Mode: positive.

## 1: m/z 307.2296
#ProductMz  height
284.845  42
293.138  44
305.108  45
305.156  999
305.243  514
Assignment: Best ion formula, uncertain: C19H31O3+. A better scan would help confirm this. RT 10.0 min.

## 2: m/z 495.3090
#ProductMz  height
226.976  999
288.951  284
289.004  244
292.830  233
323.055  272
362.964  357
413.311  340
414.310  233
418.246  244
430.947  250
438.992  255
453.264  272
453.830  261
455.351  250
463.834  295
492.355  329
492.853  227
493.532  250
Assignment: Best ion formula, uncertain: C29H44NaO5+. Another ion of the same compound would help confirm this. RT 10.1 min.

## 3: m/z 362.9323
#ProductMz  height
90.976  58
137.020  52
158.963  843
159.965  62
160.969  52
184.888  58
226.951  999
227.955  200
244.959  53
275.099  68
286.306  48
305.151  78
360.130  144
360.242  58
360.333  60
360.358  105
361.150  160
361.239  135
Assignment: Reads as inorganic or metal-containing ion. Confidence 0.80. RT 11.0 min.

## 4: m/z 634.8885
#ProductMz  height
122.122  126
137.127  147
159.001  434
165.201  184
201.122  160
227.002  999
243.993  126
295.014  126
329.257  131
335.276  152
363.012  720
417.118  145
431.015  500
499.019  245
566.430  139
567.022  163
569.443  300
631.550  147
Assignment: Reads as inorganic or metal-containing ion. A better scan would help confirm this. Confidence 0.59. RT 11.1 min.

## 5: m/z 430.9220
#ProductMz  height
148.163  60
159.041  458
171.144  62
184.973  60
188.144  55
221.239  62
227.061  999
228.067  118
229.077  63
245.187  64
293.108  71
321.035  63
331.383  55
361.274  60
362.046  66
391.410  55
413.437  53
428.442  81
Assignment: Reads as inorganic or metal-containing ion. A better scan would help confirm this. Confidence 0.51. RT 11.3 min.

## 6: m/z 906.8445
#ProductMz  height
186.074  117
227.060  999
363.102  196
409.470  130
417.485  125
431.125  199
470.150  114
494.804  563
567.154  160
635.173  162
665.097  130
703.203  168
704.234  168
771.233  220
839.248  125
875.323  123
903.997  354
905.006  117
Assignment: Best ion formula, uncertain: C57H112NO6+. A better scan would help confirm this. Some main peaks are unassigned, so the spectrum may be mixed. RT 11.3 min.

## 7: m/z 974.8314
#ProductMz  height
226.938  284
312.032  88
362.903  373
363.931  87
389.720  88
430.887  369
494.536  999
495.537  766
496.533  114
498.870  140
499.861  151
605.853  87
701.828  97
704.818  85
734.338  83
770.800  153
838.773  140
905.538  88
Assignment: Best ion formula, uncertain: C58H113NNaO8+. Another ion of the same compound would help confirm this. Confidence 0.51. RT 11.6 min.
Assigned peaks: m/z 770.800 C51H105NNaO+

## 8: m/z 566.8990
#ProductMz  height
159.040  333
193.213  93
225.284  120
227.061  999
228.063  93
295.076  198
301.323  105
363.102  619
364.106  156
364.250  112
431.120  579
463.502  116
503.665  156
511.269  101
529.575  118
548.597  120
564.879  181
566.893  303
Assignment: Reads as inorganic or metal-containing ion. A better scan would help confirm this. Confidence 0.58. RT 11.8 min.

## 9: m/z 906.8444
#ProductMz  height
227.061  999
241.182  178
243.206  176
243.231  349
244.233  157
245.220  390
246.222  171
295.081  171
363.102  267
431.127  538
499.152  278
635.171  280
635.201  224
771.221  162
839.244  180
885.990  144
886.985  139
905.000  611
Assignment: Best ion formula, uncertain: C57H112NO6+. A better scan would help confirm this. Some main peaks are unassigned, so the spectrum may be mixed. RT 11.9 min.

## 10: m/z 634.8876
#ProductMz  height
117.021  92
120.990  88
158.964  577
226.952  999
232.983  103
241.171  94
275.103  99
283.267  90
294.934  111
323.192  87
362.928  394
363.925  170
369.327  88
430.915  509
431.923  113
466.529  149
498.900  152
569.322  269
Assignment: Reads as inorganic or metal-containing ion. A better scan would help confirm this. Confidence 0.71. RT 12.2 min.

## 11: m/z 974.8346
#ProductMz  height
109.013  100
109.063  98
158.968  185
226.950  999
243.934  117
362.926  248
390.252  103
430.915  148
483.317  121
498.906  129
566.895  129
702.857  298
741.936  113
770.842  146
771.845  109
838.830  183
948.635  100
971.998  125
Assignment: Best ion formula, uncertain: C58H113NNaO8+. Another ion of the same compound would help confirm this. Some main peaks are unassigned, so the spectrum may be mixed. RT 12.2 min.

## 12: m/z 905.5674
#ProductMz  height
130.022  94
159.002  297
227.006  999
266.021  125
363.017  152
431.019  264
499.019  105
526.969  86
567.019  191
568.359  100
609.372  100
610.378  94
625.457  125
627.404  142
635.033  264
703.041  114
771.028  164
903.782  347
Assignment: Best ion formula, uncertain: C55H75N4O7+. The selected precursor is its M+2 isotope peak. Confidence 0.62. RT 12.4 min.

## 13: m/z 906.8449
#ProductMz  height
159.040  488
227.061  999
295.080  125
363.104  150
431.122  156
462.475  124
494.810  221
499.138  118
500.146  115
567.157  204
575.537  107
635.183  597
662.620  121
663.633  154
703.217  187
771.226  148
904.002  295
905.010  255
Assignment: Best ion formula, uncertain: C57H112NO6+. A better scan would help confirm this. Some main peaks are unassigned, so the spectrum may be mixed. RT 12.5 min.

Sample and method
Organism or sample type: Cyanobacteria
MS platform: maXis
Preparation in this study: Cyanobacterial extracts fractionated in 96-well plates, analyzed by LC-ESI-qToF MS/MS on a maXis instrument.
Study design: A library of chromatographic fractions from cyanobacteria collections was profiled by LC-MS/MS for molecular networking and natural product discovery. Runs are plate-well fractions plus DMSO and solvent blanks; no treatment comparison is designed.
Sample metadata: method: LC-ESI-qToF MS/MS, maXis
Data set: Cyanobacteria
